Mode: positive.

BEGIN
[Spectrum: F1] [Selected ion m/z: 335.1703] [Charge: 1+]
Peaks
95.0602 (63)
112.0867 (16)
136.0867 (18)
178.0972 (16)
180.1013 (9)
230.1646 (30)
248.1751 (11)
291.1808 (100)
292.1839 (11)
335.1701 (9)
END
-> Precursor loses CO2 to 291.1808. Tentative formulas, best first: C16H23N4O4+ (score 0.54, explains 90%). If right, neutral C16H22N4O4, [M+H]+. If C16H23N4O4+: fragments: 291.1808 C15H23N4O2+, 248.1751 C14H22N3O+, 230.1646 C14H20N3+, 180.1013 C10H14NO2+, 178.0972 C9H12N3O+, 136.0867 C7H10N3+, 112.0867 C5H10N3+, 95.0602 C5H7N2+. tR 1.3 min.

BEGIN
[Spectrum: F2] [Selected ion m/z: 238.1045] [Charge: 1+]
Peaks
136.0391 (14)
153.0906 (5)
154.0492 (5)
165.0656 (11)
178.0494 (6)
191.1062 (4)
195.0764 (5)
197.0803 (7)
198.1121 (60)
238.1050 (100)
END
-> Ion C10H17NNaO4+, likely [M+Na]+ of C10H17NO4; structure open. Another ion of the same compound would help confirm this. (p = 0.88). tR 1.3 min.
Assigned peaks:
136.0391 = C7H6NO2+
153.0906 = C9H13O2+ (CH4NNaO2 lost)
154.0492 = C7H8NO3+ (C3H9NaO lost)
197.0803 = C10H13O4+ (H4NNa lost)
198.1121 = C10H16NO3+ (HNaO lost)
238.1050 = C10H17NNaO4+ precursor

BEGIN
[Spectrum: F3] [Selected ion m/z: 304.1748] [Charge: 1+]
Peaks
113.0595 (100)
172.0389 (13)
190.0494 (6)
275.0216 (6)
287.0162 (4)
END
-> Likely C=C(C)C(=O)OCCOCCOCCOC(=O)C(=C)C (C14H22O6, [M+NH4]+). (p = 0.71). tR 1.3 min.
Candidates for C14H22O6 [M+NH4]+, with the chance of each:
C=C(C)C(=O)OCCOCCOCCOC(=O)C(=C)C: 0.71
not listed: 0.29
Assigned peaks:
113.0595 = C6H9O2+ (piece *CCOC(=O)C(=C)C)

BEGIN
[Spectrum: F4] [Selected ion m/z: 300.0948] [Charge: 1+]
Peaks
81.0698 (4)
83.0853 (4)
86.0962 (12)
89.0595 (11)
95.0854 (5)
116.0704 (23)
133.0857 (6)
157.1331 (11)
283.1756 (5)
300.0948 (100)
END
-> Small ions: 133.0857 C6H13O3+, 116.0704 C5H10NO2+, 95.0854 C7H11+, 89.0595 C4H9O2+, 86.0962 C5H12N+, 83.0853 C6H11+, 81.0698 C6H9+. Often a marker: 133.0857 (polyethylene glycol unit), 89.0595 (polyethylene glycol unit), 86.0962 (leucine or isoleucine immonium); isomers are possible. tR 1.3 min.

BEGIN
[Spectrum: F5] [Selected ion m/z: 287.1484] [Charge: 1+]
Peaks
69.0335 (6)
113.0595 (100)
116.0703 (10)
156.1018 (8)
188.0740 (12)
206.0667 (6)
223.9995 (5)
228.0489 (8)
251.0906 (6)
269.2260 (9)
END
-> Ion formula probably C14H23O6+. (p = 0.58). tR 1.4 min.
Candidates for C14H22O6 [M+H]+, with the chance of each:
C=C(C)C(=O)OCCOCCOCCOC(=O)C(=C)C: 0.44
not listed: 0.56
Assigned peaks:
69.0335 = C4H5O+
113.0595 = C6H9O2+

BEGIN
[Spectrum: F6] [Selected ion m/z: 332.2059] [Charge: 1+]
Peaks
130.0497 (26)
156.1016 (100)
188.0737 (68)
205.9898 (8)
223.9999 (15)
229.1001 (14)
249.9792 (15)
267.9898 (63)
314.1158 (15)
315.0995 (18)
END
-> Ion formula probably C16H30NO6+. This scan alone may not settle the call. Some main peaks are unassigned, so the spectrum may be mixed. tR 1.4 min.

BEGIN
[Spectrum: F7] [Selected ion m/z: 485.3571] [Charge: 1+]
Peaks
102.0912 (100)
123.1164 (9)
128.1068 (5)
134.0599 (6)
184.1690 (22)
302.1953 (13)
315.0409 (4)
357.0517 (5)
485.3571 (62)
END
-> Likely CC1(C)CC(OC(=O)CCC(=O)OC2CC(C)(C)N(CCO)C(C)(C)C2)CC(C)(C)N1CCO (C26H48N2O6, [M+H]+). (p = 0.71). tR 1.4 min.
Candidates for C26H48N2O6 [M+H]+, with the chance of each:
CC1(C)CC(OC(=O)CCC(=O)OC2CC(C)(C)N(CCO)C(C)(C)C2)CC(C)(C)N1CCO: 0.71
CCON1C(C)(C)CC(OC(=O)CCC(=O)OC2CC(C)(C)N(OCC)C(C)(C)C2)CC1(C)C: 0.04
not listed: 0.25
Assigned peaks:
102.0912 = C5H12NO+
123.1164 = C9H15+
128.1068 = C7H14NO+
134.0599 = C8H8NO+
184.1690 = C11H22NO+ (piece *C1CC(C)(C)N(CCO)C(C)(C)C1)
302.1953 = C15H28NO5+ (piece *OC(=O)CCC(=O)OC1CC(C)(C)N(CCO)C(C)(C)C1)
485.3571 = C26H49N2O6+ precursor

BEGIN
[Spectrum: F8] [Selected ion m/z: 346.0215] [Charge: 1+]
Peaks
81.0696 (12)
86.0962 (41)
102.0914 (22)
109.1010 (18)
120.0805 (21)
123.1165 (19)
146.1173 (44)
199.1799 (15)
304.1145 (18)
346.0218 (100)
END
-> Small ions: 123.1165 C9H15+, 120.0805 C8H10N+, 109.1010 C8H13+, 102.0914 C5H12NO+, 86.0962 C5H12N+, 81.0696 C6H9+. Often a marker: 120.0805 (phenylalanine immonium), 86.0962 (leucine or isoleucine immonium); isomers are possible. tR 1.4 min.

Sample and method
Organism or sample type: Alternaria
Mass spectrometer: Q Exactive
Extract: ethyl acetate
Time: 3 weeks
Material: fungal culture extract
Method: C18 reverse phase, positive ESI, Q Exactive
Title: Chemical and Genetic Fungal Diversity
